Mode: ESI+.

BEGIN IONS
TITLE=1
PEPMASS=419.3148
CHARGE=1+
57.0702 33 C4H9+
71.0855 100 C5H11+
85.1012 51 C6H13+
107.0447 5
149.0233 64 C8H5O3+
235.8630 6
END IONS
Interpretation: C26H43O4+; most likely C26H42O4 as [M+H]+. No structure assigned. Estimated probability 0.97. Retention 3.3 min.
Candidates for C26H42O4 [M+H]+, with the chance of each: Diisononyl phthalate, CC(C)CCCCCCOC(=O)c1ccccc1C(=O)OCCCCCCC(C)C: 0.30; Bis(3,5,5-trimethylhexyl) phthalate, CC(CCOC(=O)c1ccccc1C(=O)OCCC(C)CC(C)(C)C)CC(C)(C)C: 0.05; bis(2,4-dimethylheptyl) benzene-1,2-dicarboxylate, CCCC(C)CC(C)COC(=O)c1ccccc1C(=O)OCC(C)CC(C)CCC: 0.03; none of these: 0.62

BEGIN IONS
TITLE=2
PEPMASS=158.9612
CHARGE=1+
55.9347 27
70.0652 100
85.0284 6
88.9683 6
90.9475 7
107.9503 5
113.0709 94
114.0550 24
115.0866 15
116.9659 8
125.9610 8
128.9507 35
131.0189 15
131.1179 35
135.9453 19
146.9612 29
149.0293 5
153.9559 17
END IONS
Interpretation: Likely iron adduct ion: FeC3H5NO3+. Estimated probability 0.96. Retention 3.7 min.

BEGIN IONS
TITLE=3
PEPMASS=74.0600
56.0498 100 C3H6N+ (loss of H2O)
56.0579 56
57.0338 40 C3H5O+ (loss of NH3)
74.0600 96 C3H8NO+ (precursor)
END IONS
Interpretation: C3H8NO+; most likely C3H7NO as [M+H]+. No structure assigned. Estimated probability 0.98. Retention 3.4 min.
Candidates for C3H7NO [M+H]+, with the chance of each: Propanamide, CCC(N)=O: 0.07; Aminoacetone, CC(=O)CN: 0.07; 2-aminoprop-2-en-1-ol, C=C(N)CO: 0.07; 3-Aminopropanal, NCCC=O: 0.07; N-Methylacetamide, CNC(C)=O: 0.05; none of these: 0.67

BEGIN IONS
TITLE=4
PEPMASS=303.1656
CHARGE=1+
72.0808 4 C4H10N+
84.0442 4 C4H6NO+
101.0710 5 C4H9N2O+
129.1022 32 C6H13N2O+
130.0498 39 C5H8NO3+
147.0764 100 C5H11N2O3+
157.0972 10 C7H13N2O2+
246.1444 2
END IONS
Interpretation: [M+H]+ of C12H22N4O5; a weak lead is Gly-Val-Gln, CC(C)C(NC(=O)CN)C(=O)NC(CCC(N)=O)C(=O)O or something close to it. Estimated probability 0.51. Retention 3.4 min.
Candidates for C12H22N4O5 [M+H]+, with the chance of each: Gly-Val-Gln, CC(C)C(NC(=O)CN)C(=O)NC(CCC(N)=O)C(=O)O: 0.41; none of these: 0.59

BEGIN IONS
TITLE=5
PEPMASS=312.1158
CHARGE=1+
54.0238 2
112.0869 8 C5H10N3+
123.0529 8 C4H8N2NaO+
151.0477 9 C5H8N2NaO2+
152.0319 6 C5H7NNaO3+
169.0584 16 C5H10N2NaO3+
181.1080 4
184.0088 3
184.0581 11 C6H11NNaO4+
199.1189 15
250.0797 4 C9H13N3NaO4+ (loss of C2H6O2)
266.0866 6 C10H15N2NaO5+•
267.0958 17 C10H16N2NaO5+ (loss of CH3NO)
270.0450 3
277.0775 2
294.1573 3
295.0895 22 C11H16N2NaO6+ (loss of NH3)
312.1165 100 C11H19N3NaO6+ (precursor)
END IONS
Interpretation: C11H19N3NaO6+; most likely C11H19N3O6 as [M+Na]+. No structure assigned. Another ion of the same compound would help confirm this. Estimated probability 0.87. Retention 3.3 min.

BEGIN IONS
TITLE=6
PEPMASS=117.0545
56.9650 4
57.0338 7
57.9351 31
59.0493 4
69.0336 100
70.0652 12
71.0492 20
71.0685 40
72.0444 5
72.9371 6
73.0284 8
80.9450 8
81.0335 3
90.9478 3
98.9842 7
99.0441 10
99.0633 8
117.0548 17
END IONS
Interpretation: Losses from the precursor: H2O to 99.0441, CH2O2 to 71.0492. By mass alone: 99.0441 C5H7O2+, 73.0284 C3H5O2+, 71.0492 C4H7O+, 69.0336 C4H5O+, 57.0338 C3H5O+. Retention 3.6 min.

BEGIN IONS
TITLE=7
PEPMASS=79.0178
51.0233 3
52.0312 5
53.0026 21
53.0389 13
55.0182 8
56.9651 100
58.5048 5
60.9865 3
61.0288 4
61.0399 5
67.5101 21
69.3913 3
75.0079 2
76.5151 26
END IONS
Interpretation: Composition C5H3O+; not identified further. May be an in-source fragment. Some main peaks are unassigned, so the spectrum may be mixed. Retention 3.6 min.

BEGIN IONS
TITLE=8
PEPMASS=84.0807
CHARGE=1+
50.3187 12
56.0498 100 C3H6N+ (loss of C2H4)
56.8610 12
58.7033 15
84.0809 77 C5H10N+ (precursor)
END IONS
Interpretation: C5H10N+; most likely C5H9N as [M+H]+. No structure assigned. A better scan would help confirm this. Estimated probability 0.91. Retention 3.6 min.
Candidates for C5H9N [M+H]+, with the chance of each: Pentanenitrile, CCCCC#N: 0.31; 2-Methylbutyronitrile, CCC(C)C#N: 0.06; none of these: 0.63

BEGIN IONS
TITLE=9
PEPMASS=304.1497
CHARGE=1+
55.0546 4
72.0808 100 C4H10N+
76.0394 5 C2H6NO2+
84.0443 5 C4H6NO+
102.0551 12 C4H8NO2+
147.0771 3
169.1190 3
183.1131 3
187.0712 73 C7H11N2O4+
201.1232 93 C9H17N2O3+
205.0815 34 C7H13N2O5+ (loss of C5H9NO)
208.0821 2
229.1181 66 C10H17N2O4+ (loss of C2H5NO2)
304.1477 12 C12H22N3O6+ (precursor)
END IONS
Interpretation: [M+H]+ of C12H21N3O6; a weak lead is Val-Glu-Gly, CC(C)C(N)C(=O)NC(CCC(=O)O)C(=O)NCC(=O)O or something close to it. Estimated probability 0.68. Retention 3.3 min.
Candidates for C12H21N3O6 [M+H]+, with the chance of each: Val-Glu-Gly, CC(C)C(N)C(=O)NC(CCC(=O)O)C(=O)NCC(=O)O: 0.68; none of these: 0.32

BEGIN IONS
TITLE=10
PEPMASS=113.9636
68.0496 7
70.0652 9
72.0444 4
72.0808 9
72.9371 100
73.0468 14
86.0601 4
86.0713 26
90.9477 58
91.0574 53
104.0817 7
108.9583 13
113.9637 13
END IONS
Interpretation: Likely iron adduct ion: FeC2H4NO+. Estimated probability 0.97. Retention 3.7 min.

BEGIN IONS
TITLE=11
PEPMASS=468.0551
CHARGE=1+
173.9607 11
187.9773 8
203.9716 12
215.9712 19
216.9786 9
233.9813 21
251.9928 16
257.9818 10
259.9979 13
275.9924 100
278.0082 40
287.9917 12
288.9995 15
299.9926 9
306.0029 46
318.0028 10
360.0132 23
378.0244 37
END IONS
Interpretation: Candidate ion formulas, none certain: C14H18N3O13S+ 0.26. Losses from the precursor: C6H10O5 to 306.0029, C6H12O6 to 287.9917. Retention 3.4 min.

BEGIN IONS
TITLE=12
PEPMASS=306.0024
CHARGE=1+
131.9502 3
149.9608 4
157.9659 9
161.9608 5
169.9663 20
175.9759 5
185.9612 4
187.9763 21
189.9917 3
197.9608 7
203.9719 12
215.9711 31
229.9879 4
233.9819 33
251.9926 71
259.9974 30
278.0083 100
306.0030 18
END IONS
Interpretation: Likely iron adduct ion: FeC9H14O8+. Estimated probability 0.76. Retention 3.4 min.

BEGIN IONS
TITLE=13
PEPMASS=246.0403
86.0964 100 C5H12N+
87.0553 3
133.0607 68
204.0302 2
229.1180 17
246.0404 55 C7H13NNaO5S+ (precursor)
END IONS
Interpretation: [M+Na]+ of C7H13NO5S; best candidate, uncertain: N-acetyl-methionine sulfone, CC(=O)NC(CCS(C)(=O)=O)C(=O)O. Another ion of the same compound would help confirm this. Estimated probability 0.65. Retention 3.3 min.

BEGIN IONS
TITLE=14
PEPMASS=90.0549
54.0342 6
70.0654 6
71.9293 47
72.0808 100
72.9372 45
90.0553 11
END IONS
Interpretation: Tentative composition C3H8NO2+. Some main peaks are unassigned, so the spectrum may be mixed. Retention 3.7 min.

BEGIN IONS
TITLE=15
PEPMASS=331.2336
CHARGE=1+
84.0806 13 C5H10N+
86.0964 20 C5H12N+
105.0655 2
129.1023 27 C6H13N2O+
130.0863 34 C6H12NO2+
147.1128 92 C6H15N2O2+
157.1335 61 C8H17N2O+
185.1285 18 C9H17N2O2+
242.1868 3
244.1648 3
260.1961 17 C12H26N3O3+ (loss of C3H5NO)
296.1953 3
299.8979 2
324.7794 2
331.2336 100 C15H31N4O4+ (precursor)
END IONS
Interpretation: [M+H]+ of C15H30N4O4; a weak lead is alanylisoleucyllysine, CCC(C)C(NC(=O)C(C)N)C(=O)NC(CCCCN)C(=O)O or something close to it. Estimated probability 0.51. Retention 3.6 min.
Candidates for C15H30N4O4 [M+H]+, with the chance of each: alanylisoleucyllysine, CCC(C)C(NC(=O)C(C)N)C(=O)NC(CCCCN)C(=O)O: 0.08; alanylleucyllysine, CC(C)CC(NC(=O)C(C)N)C(=O)NC(CCCCN)C(=O)O: 0.06; none of these: 0.86

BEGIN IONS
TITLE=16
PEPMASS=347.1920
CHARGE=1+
72.0808 2
84.0443 3
101.0709 7 C4H9N2O+
130.0498 26 C5H8NO3+
147.0764 100 C5H11N2O3+
173.1284 49 C8H17N2O2+
201.1231 14 C9H17N2O3+
246.1452 6 C10H20N3O4+
287.2192 2
347.1896 2 C14H27N4O6+ (precursor)
END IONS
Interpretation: [M+H]+ of C14H26N4O6; a weak lead is Thr-Val-Gln, CC(C)C(NC(=O)C(N)C(C)O)C(=O)NC(CCC(N)=O)C(=O)O or something close to it. Estimated probability 0.51. Retention 3.5 min.
Candidates for C14H26N4O6 [M+H]+, with the chance of each: Thr-Val-Gln, CC(C)C(NC(=O)C(N)C(C)O)C(=O)NC(CCC(N)=O)C(=O)O: 0.13; none of these: 0.87

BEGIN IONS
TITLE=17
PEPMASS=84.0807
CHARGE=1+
56.0498 100 C3H6N+ (loss of C2H4)
67.9934 9
84.0808 63 C5H10N+ (precursor)
END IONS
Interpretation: C5H10N+; most likely C5H9N as [M+H]+. No structure assigned. A better scan would help confirm this. Estimated probability 0.90. Retention 3.5 min.
Candidates for C5H9N [M+H]+, with the chance of each: Pentanenitrile, CCCCC#N: 0.31; 2-Methylbutyronitrile, CCC(C)C#N: 0.05; 1-methyl-1-azaspiro[2.2]pentane, CN1CC12CC2: 0.03; none of these: 0.61

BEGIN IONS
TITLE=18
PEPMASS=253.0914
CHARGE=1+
57.0338 3
61.0287 7 C2H5O2+
69.0336 8 C4H5O+
73.0285 4
81.0335 2
85.0284 100 C4H5O2+
87.0440 3
91.0389 12 C3H7O3+
97.0285 17 C5H5O2+
99.0443 4
109.0284 7 C6H5O2+
127.0390 30 C6H7O3+
145.0496 41 C6H9O4+
163.0602 3
END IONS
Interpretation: C9H17O8+; most likely C9H16O8 as [M+H]+. No structure assigned. Estimated probability 0.74. Retention 3.5 min.

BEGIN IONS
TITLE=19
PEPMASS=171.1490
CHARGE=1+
56.0498 3 C3H6N+
70.0652 4 C4H8N+
72.0444 26 C3H6NO+ (loss of C6H13N)
74.0601 2 C3H8NO+ (loss of C6H11N)
83.0854 6 C6H11+ (loss of C3H8N2O)
84.0444 9 C4H6NO+ (loss of C5H13N)
85.0764 5 C4H9N2+ (loss of C5H10O)
86.0963 1
87.0442 1
89.0709 45 C3H9N2O+ (loss of C6H10)
125.0709 15
127.0503 1
130.0499 3
143.0808 1
144.9583 1
146.9963 1
162.9681 1
171.1491 100 C9H19N2O+ (precursor)
END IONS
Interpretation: C9H19N2O+; most likely C9H18N2O as [M+H]+. No structure assigned. A better scan would help confirm this. Estimated probability 0.80. Retention 3.5 min.
Candidates for C9H18N2O [M+H]+, with the chance of each: 3-Cyclohexyl-1,1-dimethylurea, CN(C)C(=O)NC1CCCCC1: 0.22; none of these: 0.78

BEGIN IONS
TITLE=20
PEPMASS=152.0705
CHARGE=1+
58.0655 2
59.0731 3
65.9742 2
72.0444 3 C3H6NO+ (loss of C5H4O)
95.0601 3
101.8964 2
107.0497 3 C7H7O+ (loss of CH3NO)
107.9599 3
110.0601 48 C6H8NO+ (loss of C2H2O)
124.0763 3 C7H10NO+ (loss of CO)
124.0867 6
134.0598 3 C8H8NO+ (loss of H2O)
152.0704 100 C8H10NO2+ (precursor)
END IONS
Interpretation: [M+H]+ of C8H9NO2, probably Acetaminophen, CC(=O)Nc1ccc(O)cc1. Estimated probability 0.70. Retention 3.5 min.
Candidates for C8H9NO2 [M+H]+, with the chance of each: Acetaminophen, CC(=O)Nc1ccc(O)cc1: 0.70; none of these: 0.30

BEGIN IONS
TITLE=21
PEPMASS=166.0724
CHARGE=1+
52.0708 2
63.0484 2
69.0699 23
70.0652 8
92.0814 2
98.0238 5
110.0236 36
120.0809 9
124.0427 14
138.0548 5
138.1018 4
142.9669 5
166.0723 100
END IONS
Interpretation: Composition C6H8N5O+; not identified further. A better scan would help confirm this. Retention 3.3 min.

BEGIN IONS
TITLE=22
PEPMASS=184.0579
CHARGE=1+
56.0498 21 C3H6N+
70.0655 1 C4H8N+
84.0446 2 C4H6NO+
86.0963 1
110.0601 3 C6H8NO+ (loss of H3NaO3)
114.0553 1 C5H8NO2+ (loss of CH3NaO2)
122.0566 1 C5H9NNaO+ (loss of CH2O3)
138.0387 10
138.0554 15
138.1030 2
141.9779 3
142.0478 7 C4H9NNaO3+ (loss of C2H2O)
156.0649 2
162.1989 1
166.0477 11 C6H9NNaO3+ (loss of H2O)
166.0863 1
166.0978 11
184.0582 100 C6H11NNaO4+ (precursor)
END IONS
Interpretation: C6H11NNaO4+; most likely C6H11NO4 as [M+Na]+. No structure assigned. Estimated probability 0.70. Retention 3.3 min.
Candidates for C6H11NO4 [M+Na]+, with the chance of each: Aminoadipate, NC(CCCC(=O)O)C(=O)O: 0.23; Glutamic acid gamma methyl ester, COC(=O)CCC(N)C(=O)O: 0.11; CC(CC(N)C(=O)O)C(=O)O: 0.09; none of these: 0.57

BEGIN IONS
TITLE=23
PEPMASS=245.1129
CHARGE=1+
70.0651 10 C4H8N+
84.0443 18 C4H6NO+
97.0285 3
101.0232 3
102.0549 3
116.0706 58 C5H10NO2+
127.0388 5 C6H7O3+
181.0972 16 C9H13N2O2+ (loss of CH2O2 + H2O)
199.1436 3
201.1231 5 C9H17N2O3+ (loss of CO2)
209.0917 14 C10H13N2O3+ (loss of 2 H2O)
227.1023 100 C10H15N2O4+ (loss of H2O)
END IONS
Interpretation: [M+H]+ of C10H16N2O5; a weak lead is Glu-Pro, NC(CCC(=O)O)C(=O)N1CCCC1C(=O)O or something close to it. Likely class: Carboxylic acids and derivatives. Estimated probability 0.69. Retention 3.4 min.
Candidates for C10H16N2O5 [M+H]+, with the chance of each: Glu-Pro, NC(CCC(=O)O)C(=O)N1CCCC1C(=O)O: 0.69; none of these: 0.31

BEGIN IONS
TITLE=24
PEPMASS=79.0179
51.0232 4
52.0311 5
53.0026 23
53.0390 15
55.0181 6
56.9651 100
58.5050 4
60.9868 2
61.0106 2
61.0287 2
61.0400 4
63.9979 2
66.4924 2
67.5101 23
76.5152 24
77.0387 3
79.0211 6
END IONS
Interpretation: Tentative composition C5H3O+. Another ion of the same compound would help confirm this. Some main peaks are unassigned, so the spectrum may be mixed. Retention 3.3 min.

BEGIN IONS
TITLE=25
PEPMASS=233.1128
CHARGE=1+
70.0652 2
72.0809 5 C4H10N+
84.0444 16 C4H6NO+
86.0600 18 C4H8NO+
92.0074 10
104.0705 100 C4H10NO2+
130.0499 15 C5H8NO3+
135.0134 5
142.0499 4
152.0700 2
170.0810 30 C8H12NO3+ (loss of CH5NO2)
187.1075 3
197.0922 4 C9H13N2O3+ (loss of 2 H2O)
198.0762 14 C9H12NO4+ (loss of H2O + NH3)
215.1026 6 C9H15N2O4+ (loss of H2O)
216.0865 44 C9H14NO5+ (loss of NH3)
233.1129 37 C9H17N2O5+ (precursor)
END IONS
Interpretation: [M+H]+ of C9H16N2O5; best candidate, uncertain: CC(CNC(=O)CCC(N)C(=O)O)C(=O)O. Estimated probability 0.54. Retention 3.4 min.
Candidates for C9H16N2O5 [M+H]+, with the chance of each: CC(CNC(=O)CCC(N)C(=O)O)C(=O)O: 0.54; gamma-Glutamyl-GABA, NC(CCC(=O)NCCCC(=O)O)C(=O)O: 0.14; none of these: 0.32

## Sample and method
Organism: Homo sapiens
Preparation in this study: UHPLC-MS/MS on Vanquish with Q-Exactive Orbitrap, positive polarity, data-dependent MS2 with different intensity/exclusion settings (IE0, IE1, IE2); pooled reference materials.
Sample: method: LC-MS/MS positive, data-dependent MS2 setting IE0; material: vaginal fluid
Data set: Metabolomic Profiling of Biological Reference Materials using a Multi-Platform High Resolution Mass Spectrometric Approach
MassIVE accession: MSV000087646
